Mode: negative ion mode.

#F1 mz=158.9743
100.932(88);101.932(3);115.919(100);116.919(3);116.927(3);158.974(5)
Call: Likely inorganic or metal-containing ion. Confidence 0.80. Observed at 0.9 min. Collision energy 21.5.

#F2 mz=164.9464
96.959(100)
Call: Likely inorganic or metal-containing ion. Confidence 0.80. Observed at 0.9 min. Collision energy 21.5.

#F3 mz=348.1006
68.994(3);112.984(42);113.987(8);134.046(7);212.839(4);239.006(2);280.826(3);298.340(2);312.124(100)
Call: Losses from the precursor: HCl to 312.124. Fragment formulas: 312.124 C18H18NO4-, 134.046 C4H8NO4-. Likely formula C18H19NO4 ([M+Cl]-, ion C18H19ClNO4-). Confidence 0.72. Observed at 0.9 min. Collision energy 21.5.

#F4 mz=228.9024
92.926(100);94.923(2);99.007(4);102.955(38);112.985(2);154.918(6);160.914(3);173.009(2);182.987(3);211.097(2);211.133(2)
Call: Likely inorganic or metal-containing ion. Confidence 0.80. Observed at 0.9 min. Collision energy 21.5.

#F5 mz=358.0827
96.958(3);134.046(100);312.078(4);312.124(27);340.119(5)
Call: Likely formula C11H15N5O4S ([M+HCOO]-, ion C12H16N5O6S-). Confidence 0.77. Observed at 0.9 min. Collision energy 21.5.
Chance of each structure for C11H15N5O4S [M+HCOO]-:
- 5'-Deoxy-5'-(methylsulfinyl)adenosine, C[S+]([O-])CC1OC(n2cnc3c(N)ncnc32)C(O)C1O (0.12)
- CSOCC1OC(n2cnc3c(N)ncnc32)C(O)C1O (0.04)
- not listed (0.84)

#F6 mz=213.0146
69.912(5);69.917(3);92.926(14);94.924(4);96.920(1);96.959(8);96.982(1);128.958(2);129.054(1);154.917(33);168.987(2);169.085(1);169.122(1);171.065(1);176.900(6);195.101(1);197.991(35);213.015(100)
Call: Likely inorganic or metal-containing ion. Confidence 0.65. Observed at 0.9 min. Collision energy 21.5.

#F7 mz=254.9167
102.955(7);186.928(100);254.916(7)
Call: Likely inorganic or metal-containing ion. Confidence 0.80. Observed at 0.9 min. Collision energy 21.5.

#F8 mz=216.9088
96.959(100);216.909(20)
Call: Likely inorganic or metal-containing ion. This scan alone may not settle the call. Confidence 0.75. Observed at 0.9 min. Collision energy 21.5.

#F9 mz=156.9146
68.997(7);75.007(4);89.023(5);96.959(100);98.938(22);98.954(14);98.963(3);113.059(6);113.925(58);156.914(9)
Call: Likely inorganic or metal-containing ion. Confidence 0.80. The spectrum may be mixed. Observed at 0.9 min. Collision energy 21.5.

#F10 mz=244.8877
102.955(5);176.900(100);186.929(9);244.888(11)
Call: Likely inorganic or metal-containing ion. Confidence 0.80. Observed at 1.0 min. Collision energy 21.5.

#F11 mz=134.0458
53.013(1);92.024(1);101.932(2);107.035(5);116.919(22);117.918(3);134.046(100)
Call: Losses from the precursor: HCN to 107.035. Tentative composition C4H8NO4-. This scan alone may not settle the call. Observed at 1.0 min. Collision energy 21.5.

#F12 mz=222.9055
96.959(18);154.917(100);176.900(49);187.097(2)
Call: Likely inorganic or metal-containing ion. Confidence 0.80. Observed at 1.0 min. Collision energy 21.5.

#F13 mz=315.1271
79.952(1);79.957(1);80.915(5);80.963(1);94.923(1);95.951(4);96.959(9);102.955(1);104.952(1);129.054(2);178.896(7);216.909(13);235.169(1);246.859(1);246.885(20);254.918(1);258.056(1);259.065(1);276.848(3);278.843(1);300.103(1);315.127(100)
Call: Tentative composition C15H23O5S-. This scan alone may not settle the call. Observed at 1.0 min. Collision energy 21.5.

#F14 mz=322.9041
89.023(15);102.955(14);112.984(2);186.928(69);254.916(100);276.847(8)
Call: Likely inorganic or metal-containing ion. Confidence 0.80. Observed at 1.0 min. Collision energy 21.5.

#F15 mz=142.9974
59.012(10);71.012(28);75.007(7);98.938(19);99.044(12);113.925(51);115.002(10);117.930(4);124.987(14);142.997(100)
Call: Losses from the precursor: H2O to 124.987, CO to 115.002. No confident formula. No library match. Observed at 1.0 min. Collision energy 21.5.

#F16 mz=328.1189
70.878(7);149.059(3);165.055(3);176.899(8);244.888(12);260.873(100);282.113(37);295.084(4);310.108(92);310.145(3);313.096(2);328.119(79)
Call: Losses from the precursor: H2O to 310.108, CH2O2 to 282.113. Assigned ions: 310.108 C18H16NO4-, 282.113 C17H16NO3-. Tentative composition C18H18NO5-. Confidence 0.82. The spectrum may be mixed. Observed at 1.0 min. Collision energy 21.5.

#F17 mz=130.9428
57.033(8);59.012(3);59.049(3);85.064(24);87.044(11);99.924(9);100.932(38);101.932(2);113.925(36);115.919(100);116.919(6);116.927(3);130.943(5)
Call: Likely inorganic or metal-containing ion. Confidence 0.80. The spectrum may be mixed. Observed at 1.0 min. Collision energy 21.5.

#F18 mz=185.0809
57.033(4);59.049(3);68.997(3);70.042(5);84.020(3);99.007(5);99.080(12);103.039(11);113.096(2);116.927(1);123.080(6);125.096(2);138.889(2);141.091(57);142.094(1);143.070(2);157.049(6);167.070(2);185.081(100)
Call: Losses from the precursor: C2H4 to 157.049, CO2 to 141.091, C3H2O3 to 99.080. Likely formula C9H14O4 ([M-H]-, ion C9H13O4-). Observed at 1.0 min. Collision energy 21.5.

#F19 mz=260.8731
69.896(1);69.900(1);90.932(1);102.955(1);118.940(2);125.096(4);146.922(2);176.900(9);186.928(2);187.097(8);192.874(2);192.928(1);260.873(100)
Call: Likely inorganic or metal-containing ion. Confidence 0.80. Observed at 1.0 min. Collision energy 21.5.

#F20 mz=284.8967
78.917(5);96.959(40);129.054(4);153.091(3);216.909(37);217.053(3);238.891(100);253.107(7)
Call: Likely inorganic or metal-containing ion. Confidence 0.80. Observed at 1.0 min. Collision energy 21.5.

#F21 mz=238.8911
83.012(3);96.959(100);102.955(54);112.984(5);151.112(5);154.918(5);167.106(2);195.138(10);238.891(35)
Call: Likely inorganic or metal-containing ion. Confidence 0.80. The spectrum may be mixed. Observed at 1.0 min. Collision energy 21.5.

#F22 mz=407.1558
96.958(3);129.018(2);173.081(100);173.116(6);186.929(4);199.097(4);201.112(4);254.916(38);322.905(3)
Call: Ion formula C17H27O11-; adduct and structure open. This scan alone may not settle the call. Observed at 1.0 min. Collision energy 21.5.

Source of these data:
Organism or sample type: Solanum lycopersicum
Acquired on: Thermo Q Exactive Plus Orbitrap
Preparation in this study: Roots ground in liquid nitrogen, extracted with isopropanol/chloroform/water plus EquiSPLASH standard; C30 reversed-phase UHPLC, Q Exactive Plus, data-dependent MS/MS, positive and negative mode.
Sample: extract: isopropanol/chloroform/methanol lipid extraction; method: C30 reversed phase, negative mode; strain: Moneymaker; material: roots; treatment: hypoxia (48 h waterlogging)
Title: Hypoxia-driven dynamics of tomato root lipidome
